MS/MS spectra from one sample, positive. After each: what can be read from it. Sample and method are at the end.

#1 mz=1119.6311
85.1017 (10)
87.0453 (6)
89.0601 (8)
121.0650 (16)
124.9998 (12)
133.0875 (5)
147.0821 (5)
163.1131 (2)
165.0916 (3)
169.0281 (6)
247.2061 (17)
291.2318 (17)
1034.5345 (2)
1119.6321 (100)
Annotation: By mass alone: 121.0650 C8H9O+, 89.0601 C4H9O2+, 85.1017 C6H13+. No confident formula. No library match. Retention 334 s.

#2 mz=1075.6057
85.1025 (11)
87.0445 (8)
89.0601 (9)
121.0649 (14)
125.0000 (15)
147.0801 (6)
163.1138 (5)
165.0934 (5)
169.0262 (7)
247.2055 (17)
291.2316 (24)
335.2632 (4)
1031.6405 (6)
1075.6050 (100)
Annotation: By mass alone: 121.0649 C8H9O+, 89.0601 C4H9O2+, 87.0445 C4H7O2+. No confident formula. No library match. Retention 343 s.

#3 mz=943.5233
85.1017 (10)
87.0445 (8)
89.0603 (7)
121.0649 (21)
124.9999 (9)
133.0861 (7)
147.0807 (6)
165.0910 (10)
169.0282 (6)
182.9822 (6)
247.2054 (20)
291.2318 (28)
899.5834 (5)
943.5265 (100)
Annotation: By mass alone: 121.0649 C8H9O+, 87.0445 C4H7O2+, 85.1017 C6H13+. No confident formula. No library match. Retention 342 s.

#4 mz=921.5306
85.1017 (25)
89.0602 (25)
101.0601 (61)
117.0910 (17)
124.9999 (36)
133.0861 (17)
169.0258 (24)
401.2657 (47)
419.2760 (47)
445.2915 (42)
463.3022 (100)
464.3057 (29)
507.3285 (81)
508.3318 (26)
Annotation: By mass alone: 101.0601 C5H9O2+, 89.0602 C4H9O2+, 85.1017 C6H13+. No confident formula. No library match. Retention 357 s.

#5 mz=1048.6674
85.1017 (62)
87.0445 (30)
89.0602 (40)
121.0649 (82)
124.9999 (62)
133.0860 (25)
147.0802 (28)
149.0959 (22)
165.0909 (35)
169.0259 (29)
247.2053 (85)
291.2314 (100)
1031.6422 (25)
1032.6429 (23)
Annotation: Mass differences fit NH3 to 1031.6422. Ion formula probably C54H99NO16P+. Estimated probability 0.83. Retention 357 s.

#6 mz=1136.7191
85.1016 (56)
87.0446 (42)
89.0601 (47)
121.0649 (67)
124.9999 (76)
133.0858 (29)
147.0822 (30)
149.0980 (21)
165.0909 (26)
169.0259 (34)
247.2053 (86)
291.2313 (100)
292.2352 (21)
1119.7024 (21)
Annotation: By mass alone: 121.0649 C8H9O+, 89.0601 C4H9O2+, 85.1016 C6H13+. No confident formula. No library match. Retention 355 s.

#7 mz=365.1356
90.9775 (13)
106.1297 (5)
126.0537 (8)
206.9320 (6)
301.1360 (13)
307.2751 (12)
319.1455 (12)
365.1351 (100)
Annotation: Ion formula probably C20H22NaO5+. This ion alone may not settle the call. Retention 260 s.

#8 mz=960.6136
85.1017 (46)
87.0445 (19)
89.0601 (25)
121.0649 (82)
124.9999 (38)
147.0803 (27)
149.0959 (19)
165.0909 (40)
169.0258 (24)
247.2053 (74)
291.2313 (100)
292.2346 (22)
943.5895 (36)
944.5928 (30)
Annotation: Mass differences fit NH3 to 943.5895. By mass alone: 121.0649 C8H9O+, 89.0601 C4H9O2+, 85.1017 C6H13+. No confident formula. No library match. Retention 353 s.

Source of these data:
Listed for the study as a whole: Homo sapiens, environmental samples
MS platform: Orbitrap (Q-Exactive)
Study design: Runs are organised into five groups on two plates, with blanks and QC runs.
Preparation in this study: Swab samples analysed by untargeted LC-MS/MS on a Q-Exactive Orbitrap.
Sample metadata: material: swab
